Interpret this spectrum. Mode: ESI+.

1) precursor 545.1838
Top, above 60% of base peak: m/z 347.095 [C12H20NaO10+]
High, 25-60%: m/z 213.920
Mid, 5-25%: m/z 259.080 [C9H16NaO7+], 300.958
Low, below 5%: m/z 70.066, 185.042, 193.175, 203.053 [C6H12NaO6+], 210.051, 219.016, 239.002, 271.090
-> C22H34NaO14+; most likely C22H34O14 as [M+Na]+. No structure assigned. This scan alone may not settle the call. The spectrum may be mixed. RT 300 s. Energy setting: 40.

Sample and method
Organism or sample type: Triticum aestivum
Mass spectrometer: Thermo Q Exactive HF-X Orbitrap
Extract: 80% methanol
Material: grain
Strain: Zhengmai 7698
Method: positive polarity, C18
Run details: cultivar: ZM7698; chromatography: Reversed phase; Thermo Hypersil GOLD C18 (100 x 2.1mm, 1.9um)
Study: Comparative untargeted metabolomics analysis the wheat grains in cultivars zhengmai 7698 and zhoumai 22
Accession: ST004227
